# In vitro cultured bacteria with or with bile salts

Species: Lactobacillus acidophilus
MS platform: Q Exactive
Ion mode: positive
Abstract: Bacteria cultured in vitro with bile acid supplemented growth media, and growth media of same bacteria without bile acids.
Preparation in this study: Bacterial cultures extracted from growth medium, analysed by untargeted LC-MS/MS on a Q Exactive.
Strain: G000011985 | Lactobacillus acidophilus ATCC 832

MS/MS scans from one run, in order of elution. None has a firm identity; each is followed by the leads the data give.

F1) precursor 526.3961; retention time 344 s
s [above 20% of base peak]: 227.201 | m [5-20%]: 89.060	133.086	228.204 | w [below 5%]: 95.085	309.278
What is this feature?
Tentatively CCCCCCCCCCCC(=O)OCCOCCOCCOCCOCCOCCOCCO or a related isomer (C26H52O9, [M+NH4]+).
Candidates for C26H52O9 [M+NH4]+, with the chance of each: CCCCCCCCCCCC(=O)OCCOCCOCCOCCOCCOCCOCCO, p=0.68 | not listed, p=0.32
Peaks: 89.060 C4H9O2+ | 133.086 C6H13O3+ | 227.201 C14H27O2+

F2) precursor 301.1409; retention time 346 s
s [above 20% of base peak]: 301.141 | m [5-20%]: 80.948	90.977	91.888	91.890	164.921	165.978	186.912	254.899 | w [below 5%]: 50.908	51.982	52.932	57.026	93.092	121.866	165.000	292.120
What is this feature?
The ion is C16H22NaO4+. This ion alone may not settle the call.

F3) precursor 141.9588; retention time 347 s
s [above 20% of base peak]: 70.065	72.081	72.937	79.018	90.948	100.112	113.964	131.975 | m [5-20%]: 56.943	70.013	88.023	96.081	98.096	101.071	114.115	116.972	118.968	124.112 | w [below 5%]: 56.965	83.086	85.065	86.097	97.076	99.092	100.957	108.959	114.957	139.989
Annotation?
Reads as inorganic or metal-containing ion. This scan alone may not settle the call.

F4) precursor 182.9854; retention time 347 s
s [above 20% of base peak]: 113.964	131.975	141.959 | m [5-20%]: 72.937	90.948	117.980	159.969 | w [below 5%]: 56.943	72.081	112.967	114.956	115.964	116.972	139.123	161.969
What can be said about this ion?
Reads as inorganic or metal-containing ion.

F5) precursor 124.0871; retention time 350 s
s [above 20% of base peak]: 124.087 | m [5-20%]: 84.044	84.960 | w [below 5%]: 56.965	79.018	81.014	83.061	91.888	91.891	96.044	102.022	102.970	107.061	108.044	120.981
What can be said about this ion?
Best ion formula, uncertain: C6H10N3+. This spectrum alone may not be enough to confirm it.

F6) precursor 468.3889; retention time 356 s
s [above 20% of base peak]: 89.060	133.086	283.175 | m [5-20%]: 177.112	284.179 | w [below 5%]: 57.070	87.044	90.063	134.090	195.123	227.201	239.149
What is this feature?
C24H54NO7+; most likely C24H50O7 as [M+NH4]+. No structure assigned. Class: Organooxygen compounds.
Candidates for C24H50O7 [M+NH4]+, with the chance of each: Hexaethylene glycol monododecyl ether, CCCCCCCCCCCCOCCOCCOCCOCCOCCOCCO, p=0.38 | CCCCCCCCCCC(C)OCCOCCOCCOCCOCCOCCO (in silico), p=0.05 | not listed, p=0.57
Peaks: 283.175 C12H27O7+

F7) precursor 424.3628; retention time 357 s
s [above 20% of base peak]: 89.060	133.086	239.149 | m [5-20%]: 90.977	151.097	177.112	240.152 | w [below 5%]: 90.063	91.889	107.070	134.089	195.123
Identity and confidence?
[M+NH4]+ of C22H46O6; probably Laureth-5, CCCCCCCCCCCCOCCOCCOCCOCCOCCO or a near isomer. Class: Organooxygen compounds.
Candidates for C22H46O6 [M+NH4]+, with the chance of each: Laureth-5, CCCCCCCCCCCCOCCOCCOCCOCCOCCO, p=0.49 | CCCCCCCCCCC(C)OCCOCCOCCOCCOCCO, p=0.17 | CCCCCCCCCC(CC)OCCOCCOCCOCCOCCO, p=0.09 | CCCCCCCC(CCCC)OCCOCCOCCOCCOCCO, p=0.04 | not listed, p=0.21
Peaks: 151.097 C6H15O4+ | 239.149 C10H23O6+

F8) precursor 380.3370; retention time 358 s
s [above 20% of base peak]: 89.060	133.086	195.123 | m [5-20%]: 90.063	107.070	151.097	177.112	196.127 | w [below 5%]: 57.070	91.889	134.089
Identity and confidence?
Tentatively 3,6,9,12-Tetraoxatetracosan-1-ol, CCCCCCCCCCCCOCCOCCOCCOCCO or a related isomer (C20H42O5, [M+NH4]+).
Candidates for C20H42O5 [M+NH4]+, with the chance of each: 3,6,9,12-Tetraoxatetracosan-1-ol, CCCCCCCCCCCCOCCOCCOCCOCCO, p=0.69 | 2-[2-[2-(2-dodecan-2-yloxyethoxy)ethoxy]ethoxy]ethanol, CCCCCCCCCCC(C)OCCOCCOCCOCCO, p=0.09 | 2-[2-[2-(2-dodecan-3-yloxyethoxy)ethoxy]ethoxy]ethanol, CCCCCCCCCC(CC)OCCOCCOCCOCCO, p=0.06 | not listed, p=0.16
Peaks: 57.070 C4H9+ | 107.070 C4H11O3+ | 151.097 C6H15O4+ | 195.123 C8H19O5+

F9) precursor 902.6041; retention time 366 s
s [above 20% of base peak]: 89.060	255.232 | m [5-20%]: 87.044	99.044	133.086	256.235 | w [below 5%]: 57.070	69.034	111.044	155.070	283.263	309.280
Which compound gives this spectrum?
Best ion formula, uncertain: C44H88NO17+.
Candidates for C44H84O17 [M+NH4]+, with the chance of each: CCCCCCCCCCCCCC(=O)OCCOCCOCCOCCOCCOCCOCCOCCOCCOCCOCCOCCOC(=O)CCCCC(=O)O (in silico), p=0.10 | not listed, p=0.90
Peaks: 87.044 C4H7O2+ | 89.060 C4H9O2+ | 99.044 C5H7O2+ | 133.086 C6H13O3+ | 255.232 C16H31O2+

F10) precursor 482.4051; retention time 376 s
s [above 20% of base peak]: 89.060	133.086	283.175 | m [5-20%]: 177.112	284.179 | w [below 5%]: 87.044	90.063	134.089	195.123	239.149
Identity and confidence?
C25H56NO7+; most likely C25H52O7 as [M+NH4]+. No structure assigned.
Candidates for C25H52O7 [M+NH4]+, with the chance of each: CCCCCCCCCCCCCOCCOCCOCCOCCOCCOCCO, p=0.27 | CCCCCCCCCCCC(C)OCCOCCOCCOCCOCCOCCO (in silico), p=0.08 | not listed, p=0.65
Peaks: 283.175 C12H27O7+

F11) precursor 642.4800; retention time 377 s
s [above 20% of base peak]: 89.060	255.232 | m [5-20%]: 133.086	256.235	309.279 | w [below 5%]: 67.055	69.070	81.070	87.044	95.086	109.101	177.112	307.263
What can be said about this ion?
Tentatively CCCCCCCCCCCCCC(=O)OCCOCCOCCOCCOCCOCCOCCOCCOCCO or a related isomer (C32H64O11, [M+NH4]+). Class: Fatty Acyls.
Candidates for C32H64O11 [M+NH4]+, with the chance of each: CCCCCCCCCCCCCC(=O)OCCOCCOCCOCCOCCOCCOCCOCCOCCO, p=0.69 | not listed, p=0.31
Peaks: 81.070 C6H9+ | 87.044 C4H7O2+ | 89.060 C4H9O2+ | 95.086 C7H11+ | 133.086 C6H13O3+ | 255.232 C16H31O2+ | 309.279 C20H37O2+

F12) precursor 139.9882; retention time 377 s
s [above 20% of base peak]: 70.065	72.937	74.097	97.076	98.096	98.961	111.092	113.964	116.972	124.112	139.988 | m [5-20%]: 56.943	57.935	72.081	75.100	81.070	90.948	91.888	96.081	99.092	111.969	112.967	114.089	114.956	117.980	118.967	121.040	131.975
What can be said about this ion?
Reads as inorganic or metal-containing ion. This scan alone may not settle the call.

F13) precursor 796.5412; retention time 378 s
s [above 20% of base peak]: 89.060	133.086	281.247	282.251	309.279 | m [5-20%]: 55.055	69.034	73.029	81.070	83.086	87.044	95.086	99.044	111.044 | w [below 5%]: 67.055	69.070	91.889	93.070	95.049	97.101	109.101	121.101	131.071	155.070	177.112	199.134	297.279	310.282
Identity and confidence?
Best ion formula, uncertain: C40H78NO14+. This spectrum alone may not be enough to confirm it.
Candidates for C40H74O14 [M+NH4]+, with the chance of each: Triton X-100.13, CC(C)(C)CC(C)(C)c1ccc(OCCOCCOCCOCCOCCOCCOCCOCCOCCOCCOCCOCCOCCO)cc1, p=0.31 | CCCCCCCCc1ccc(OCCOCCOCCOCCOCCOCCOCCOCCOCCOCCOCCOCCOCCO)cc1, p=0.13 | not listed, p=0.56
Peaks: 55.055 C4H7+ | 69.034 C4H5O+ | 69.070 C5H9+ | 73.029 C3H5O2+ | 81.070 C6H9+ | 83.086 C6H11+ | 87.044 C4H7O2+ | 89.060 C4H9O2+ | 95.086 C7H11+ | 99.044 C5H7O2+ | 111.044 C6H7O2+ | 133.086 C6H13O3+ | 155.070 C8H11O3+ | 177.112 C8H17O4+ | 281.247 C18H33O2+ | 309.279 C20H37O2+

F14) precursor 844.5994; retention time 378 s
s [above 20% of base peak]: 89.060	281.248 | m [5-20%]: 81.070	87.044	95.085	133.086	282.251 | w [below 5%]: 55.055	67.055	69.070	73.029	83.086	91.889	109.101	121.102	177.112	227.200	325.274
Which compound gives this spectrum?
Best ion formula, uncertain: C42H86NO15+.
Candidates for C42H82O15 [M+NH4]+, with the chance of each: CCCCCCC=CCCCCCCCC(=O)OCCOCCOCCOCCOCCOCCOCCOCCOCCOCCOCCOCCOCCO (in silico), p=0.13 | not listed, p=0.87
Peaks: 69.070 C5H9+ | 81.070 C6H9+ | 83.086 C6H11+ | 87.044 C4H7O2+ | 89.060 C4H9O2+ | 95.085 C7H11+ | 133.086 C6H13O3+ | 177.112 C8H17O4+ | 281.248 C18H33O2+

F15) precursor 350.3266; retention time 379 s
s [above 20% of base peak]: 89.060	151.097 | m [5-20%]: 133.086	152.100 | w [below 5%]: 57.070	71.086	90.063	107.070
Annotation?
Tentatively 2-[2-(2-tridecoxyethoxy)ethoxy]ethanol, CCCCCCCCCCCCCOCCOCCOCCO or a related isomer (C19H40O4, [M+NH4]+). Class: Organooxygen compounds.
Candidates for C19H40O4 [M+NH4]+, with the chance of each: 2-[2-(2-tridecoxyethoxy)ethoxy]ethanol, CCCCCCCCCCCCCOCCOCCOCCO, p=0.50 | 2-[2-(2-tridecan-2-yloxyethoxy)ethoxy]ethanol, CCCCCCCCCCCC(C)OCCOCCOCCO, p=0.09 | not listed, p=0.41
Peaks: 107.070 C4H11O3+ | 151.097 C6H15O4+
